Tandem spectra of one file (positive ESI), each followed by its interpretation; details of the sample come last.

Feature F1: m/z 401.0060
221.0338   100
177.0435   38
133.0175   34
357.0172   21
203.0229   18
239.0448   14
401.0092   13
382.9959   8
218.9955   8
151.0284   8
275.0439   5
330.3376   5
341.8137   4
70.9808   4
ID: Reads as metal adduct ion. Retention 23 s.

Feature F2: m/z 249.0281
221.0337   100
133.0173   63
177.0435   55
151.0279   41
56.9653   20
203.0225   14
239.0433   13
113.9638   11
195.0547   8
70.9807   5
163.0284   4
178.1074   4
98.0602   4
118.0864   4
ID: Likely calcium adduct ion: CaC7H13O7+. Retention 23 s.

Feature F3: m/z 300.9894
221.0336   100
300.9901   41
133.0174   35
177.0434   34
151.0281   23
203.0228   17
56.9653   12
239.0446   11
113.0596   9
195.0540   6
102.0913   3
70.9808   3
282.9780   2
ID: Likely calcium adduct ion: CaC6H13O9S+. Retention 24 s.

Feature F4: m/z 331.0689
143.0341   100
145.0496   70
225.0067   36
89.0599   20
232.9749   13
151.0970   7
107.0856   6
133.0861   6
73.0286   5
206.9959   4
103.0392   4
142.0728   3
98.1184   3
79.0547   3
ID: Likely formula C10H18O10S ([M+H]+, ion C10H19O10S+). Retention 24 s.
Structure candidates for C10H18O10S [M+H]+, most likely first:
O=C(CC(C(=O)O)S(=O)(=O)O)OCCOCCOCCO (26%)
O=C(O)CC(C(=O)OCCOCCOCCO)S(=O)(=O)O (in silico) (13%)
none of these (61%)
Annotated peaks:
73.0286: C3H5O2+
89.0599: C4H9O2+
107.0856: C8H11+
143.0341: C6H7O4+
145.0496: C6H9O4+
151.0970: C6H15O4+
225.0067: C6H9O7S+
232.9749: C7H5O7S+ loss of C3H14O3

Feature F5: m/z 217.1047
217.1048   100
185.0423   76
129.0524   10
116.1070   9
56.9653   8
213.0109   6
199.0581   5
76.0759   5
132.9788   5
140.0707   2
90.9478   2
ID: Best ion formula, uncertain: C8H18NaO5+. Retention 26 s.

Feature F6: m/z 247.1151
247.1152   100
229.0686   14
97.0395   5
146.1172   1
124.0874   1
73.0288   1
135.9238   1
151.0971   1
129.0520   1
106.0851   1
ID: Low-mass fragments fit 124.0874 C6H10N3+, 97.0395 C4H5N2O+. No confident formula. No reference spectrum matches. Retention 27 s.

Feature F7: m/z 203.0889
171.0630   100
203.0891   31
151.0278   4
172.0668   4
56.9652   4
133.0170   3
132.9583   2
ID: Best ion formula, uncertain: C7H16NaO5+. Retention 27 s.
Structure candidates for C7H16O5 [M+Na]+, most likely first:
COC(CC(O)C(O)CO)OC (in silico) (11%)
none of these (89%)
Annotated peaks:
171.0630: C6H12NaO4+ loss of CH4O
203.0891: precursor

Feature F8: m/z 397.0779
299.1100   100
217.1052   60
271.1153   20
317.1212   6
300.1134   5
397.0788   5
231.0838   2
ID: Best ion formula, uncertain: C12H22NaO11S+. Retention 27 s.
Structure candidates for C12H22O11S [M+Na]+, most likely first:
O=C(O)CC(C(=O)OCCOCCOCCOCCO)S(=O)(=O)O (in silico) (10%)
none of these (90%)
Annotated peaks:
217.1052: C8H18NaO5+
271.1153: C11H20NaO6+
299.1100: C12H20NaO7+ loss of H2O4S
317.1212: C12H22NaO8+ loss of SO3
397.0788: precursor

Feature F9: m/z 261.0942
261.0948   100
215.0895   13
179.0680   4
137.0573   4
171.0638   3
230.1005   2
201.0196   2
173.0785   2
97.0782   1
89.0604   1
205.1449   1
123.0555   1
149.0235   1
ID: Best ion formula, uncertain: C9H18NaO7+. Retention 28 s.
Annotated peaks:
89.0604: C4H9O2+
137.0573: C6H10NaO2+
171.0638: C6H12NaO4+ loss of C3H6O3
173.0785: C6H14NaO4+ loss of C3H4O3
215.0895: C8H16NaO5+ loss of CH2O2
261.0948: precursor

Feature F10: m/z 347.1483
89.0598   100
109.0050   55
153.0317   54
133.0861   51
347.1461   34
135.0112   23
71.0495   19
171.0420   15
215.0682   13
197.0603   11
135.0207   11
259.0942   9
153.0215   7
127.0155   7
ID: Low-mass fragments fit 89.0598 C4H9O2+, 71.0495 C4H7O+. Commonly read as 89.0598 (polyethylene glycol unit), though other structures fit. No confident formula. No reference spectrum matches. Retention 28 s.

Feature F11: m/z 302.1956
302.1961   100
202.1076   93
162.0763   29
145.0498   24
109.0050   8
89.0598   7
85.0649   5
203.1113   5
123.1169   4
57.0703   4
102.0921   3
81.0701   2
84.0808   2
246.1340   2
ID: Likely CC1(C)CC(O)CC(C)(C)N1CCOC(=O)CCC(=O)O (C15H27NO5, [M+H]+). Retention 29 s.
Structure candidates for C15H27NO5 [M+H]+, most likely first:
CC1(C)CC(O)CC(C)(C)N1CCOC(=O)CCC(=O)O (73%)
none of these (27%)
Annotated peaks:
85.0649: C5H9O+
89.0598: C4H9O2+
123.1169: C9H15+
145.0498: C6H9O4+ (*CCOC(=O)CCC(=O)O)
162.0763: C6H12NO4+
202.1076: C9H16NO4+
302.1961: precursor

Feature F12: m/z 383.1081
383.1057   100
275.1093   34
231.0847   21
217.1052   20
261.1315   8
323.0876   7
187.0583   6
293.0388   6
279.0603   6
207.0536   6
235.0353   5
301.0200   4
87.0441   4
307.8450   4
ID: Precursor loses C2H4O2 to 323.0876. Low-mass fragments fit 87.0441 C4H7O2+. No confident formula. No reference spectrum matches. Retention 29 s.

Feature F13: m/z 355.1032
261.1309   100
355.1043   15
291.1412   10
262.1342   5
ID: Likely formula C11H24O9S ([M+Na]+, ion C11H24NaO9S+). Retention 29 s.
Structure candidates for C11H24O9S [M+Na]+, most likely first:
O=S(O)OCOCCOCCOCCOCCOCCO (in silico) (14%)
none of these (86%)
Annotated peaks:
261.1309: C10H22NaO6+ loss of CH2O3S
291.1412: C11H24NaO7+ loss of O2S
355.1043: precursor

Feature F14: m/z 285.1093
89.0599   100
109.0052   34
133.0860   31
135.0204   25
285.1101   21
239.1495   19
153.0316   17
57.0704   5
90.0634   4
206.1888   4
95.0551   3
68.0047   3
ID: Candidate ion formulas, none certain: C10H22O7P+, score 0.50; C15H18NaO4+, score 0.18. Top candidate: [M+H]+ of C10H21O7P. Assuming C10H22O7P+: assigned ions: 153.0316 C4H10O4P+, 135.0204 C4H8O3P+, 109.0052 C2H6O3P+, 89.0599 C4H9O2+, 57.0704 C4H9+. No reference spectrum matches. Retention 29 s.

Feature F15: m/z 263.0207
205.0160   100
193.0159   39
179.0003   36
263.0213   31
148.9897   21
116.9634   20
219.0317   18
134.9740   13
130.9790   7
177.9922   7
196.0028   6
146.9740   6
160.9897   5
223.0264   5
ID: Likely iron adduct ion: FeC8H15O6+. Retention 30 s.

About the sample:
MS platform: Q Exactive
Study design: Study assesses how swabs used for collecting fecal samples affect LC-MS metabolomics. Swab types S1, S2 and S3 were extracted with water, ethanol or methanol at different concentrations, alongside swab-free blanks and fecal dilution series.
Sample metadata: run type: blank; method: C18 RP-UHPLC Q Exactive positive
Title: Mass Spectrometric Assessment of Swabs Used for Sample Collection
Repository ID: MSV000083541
